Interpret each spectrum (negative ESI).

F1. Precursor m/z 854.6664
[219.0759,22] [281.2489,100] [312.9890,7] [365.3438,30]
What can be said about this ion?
Likely formula C49H94NO8P ([M-H]-, ion C49H93NO8P-). Likely class: Glycerophospholipids. tR 12.6 min.
Assigned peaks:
- 281.2489: C18H33O2-
- 365.3438: C24H45O2-
Ranked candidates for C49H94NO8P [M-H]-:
- CCCCCCC=CCCCCCCCCCC(=O)OC(COC(=O)CCCCCCCCCCCCCC=CCCCCCCCC)COP(=O)(O)OCCN(C)C (0.06)
- CCCCCCCCC=CCCCCCCCCCCCCCC(=O)OCC(COP(=O)(O)OCCN(C)C)OC(=O)CCCCCCCC=CCCCCCCCC (0.04)
- none of these (0.90)

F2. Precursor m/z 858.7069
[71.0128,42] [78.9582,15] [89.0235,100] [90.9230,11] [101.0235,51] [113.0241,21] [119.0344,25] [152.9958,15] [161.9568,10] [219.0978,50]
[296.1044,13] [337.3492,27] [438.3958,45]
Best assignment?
Tentative composition C49H96NO10-. Another ion of the same compound would help confirm this. tR 12.6 min.

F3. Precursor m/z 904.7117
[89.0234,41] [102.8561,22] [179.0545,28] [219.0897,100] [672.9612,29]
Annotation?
Tentative composition C50H98NO12-. tR 12.7 min.

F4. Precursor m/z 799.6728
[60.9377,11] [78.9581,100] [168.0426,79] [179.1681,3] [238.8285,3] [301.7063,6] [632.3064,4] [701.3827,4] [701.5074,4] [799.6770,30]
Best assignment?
Tentative composition C46H92N2O6P-. Another ion of the same compound would help confirm this. tR 12.7 min.

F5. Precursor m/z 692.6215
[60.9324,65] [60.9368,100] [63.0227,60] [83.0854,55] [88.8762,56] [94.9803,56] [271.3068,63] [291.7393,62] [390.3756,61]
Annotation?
Tentative composition C43H82NO5-. Some main peaks are unassigned, so the spectrum may be mixed. tR 12.7 min.

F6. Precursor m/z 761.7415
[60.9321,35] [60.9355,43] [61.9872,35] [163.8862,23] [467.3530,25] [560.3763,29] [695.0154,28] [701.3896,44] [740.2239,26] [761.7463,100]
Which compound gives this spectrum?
Tentative composition C50H97O4-. This scan alone may not settle the call. Some main peaks are unassigned, so the spectrum may be mixed. tR 12.7 min.

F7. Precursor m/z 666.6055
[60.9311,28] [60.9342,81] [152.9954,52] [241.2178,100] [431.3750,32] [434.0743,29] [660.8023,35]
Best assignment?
Tentative composition C41H80NO5-. Some main peaks are unassigned, so the spectrum may be mixed. tR 12.8 min.

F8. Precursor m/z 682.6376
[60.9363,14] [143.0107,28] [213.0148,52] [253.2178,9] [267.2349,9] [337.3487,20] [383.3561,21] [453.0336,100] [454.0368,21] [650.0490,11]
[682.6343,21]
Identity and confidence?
Composition C42H84NO5-; not identified further. This scan alone may not settle the call. Some main peaks are unassigned, so the spectrum may be mixed. The spectrum may be mixed. tR 12.8 min.

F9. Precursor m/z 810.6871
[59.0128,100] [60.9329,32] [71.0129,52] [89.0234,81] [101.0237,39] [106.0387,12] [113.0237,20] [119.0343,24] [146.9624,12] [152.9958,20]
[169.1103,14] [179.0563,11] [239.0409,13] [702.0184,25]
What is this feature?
Tentative composition C48H92NO8-. tR 12.8 min.

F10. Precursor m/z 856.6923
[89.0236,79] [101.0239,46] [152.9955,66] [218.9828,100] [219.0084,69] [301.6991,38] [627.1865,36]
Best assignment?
Tentative composition C49H94NO10-. This scan alone may not settle the call. Some main peaks are unassigned, so the spectrum may be mixed. tR 12.9 min.

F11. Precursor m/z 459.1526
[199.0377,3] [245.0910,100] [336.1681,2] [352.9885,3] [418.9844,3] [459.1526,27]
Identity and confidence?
Candidate ion formulas, none certain: C21H23N4O8- (score 0.26, explains 59%). tR 12.9 min.

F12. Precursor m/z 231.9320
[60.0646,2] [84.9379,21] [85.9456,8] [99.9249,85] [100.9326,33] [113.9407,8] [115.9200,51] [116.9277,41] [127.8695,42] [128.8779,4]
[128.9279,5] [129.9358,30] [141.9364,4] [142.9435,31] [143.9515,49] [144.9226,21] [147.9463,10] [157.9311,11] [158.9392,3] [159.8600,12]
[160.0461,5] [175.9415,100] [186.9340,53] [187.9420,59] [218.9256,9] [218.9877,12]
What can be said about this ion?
Likely inorganic or metal-containing ion. tR 12.9 min.

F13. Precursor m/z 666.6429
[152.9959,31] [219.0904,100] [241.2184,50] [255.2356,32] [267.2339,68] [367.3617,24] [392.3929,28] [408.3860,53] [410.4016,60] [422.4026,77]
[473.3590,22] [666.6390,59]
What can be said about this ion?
Candidate ion formulas, none certain: C42H84NO4- (score 0.80, explains 72%). Under C42H84NO4-: assigned ions: 422.4026 C27H52NO2-, 410.4016 C26H52NO2-, 408.3860 C26H50NO2-, 392.3929 C26H50NO-, 267.2339 C17H31O2-, 241.2184 C15H29O2-. tR 13.0 min.

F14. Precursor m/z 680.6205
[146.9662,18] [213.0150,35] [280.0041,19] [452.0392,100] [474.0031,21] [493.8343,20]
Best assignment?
Tentative composition C42H82NO5-. Some main peaks are unassigned, so the spectrum may be mixed. tR 13.1 min.

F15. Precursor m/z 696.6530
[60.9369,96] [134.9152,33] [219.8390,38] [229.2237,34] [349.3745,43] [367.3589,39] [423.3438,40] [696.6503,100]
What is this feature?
Tentative composition C43H86NO5-. Some main peaks are unassigned, so the spectrum may be mixed. tR 13.1 min.

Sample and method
Organism: Danio rerio
Acquired on: Thermo Q Exactive HF-X Orbitrap
Sample: material: muscle; time: 4 weeks; genotype: tango2 mutant; method: reversed phase C18, positive/negative switching, lipidomics; chromatography: Reversed phase; ACQUITY UPLC BEH C18 (100 x 2.1mm,1.7um)
Data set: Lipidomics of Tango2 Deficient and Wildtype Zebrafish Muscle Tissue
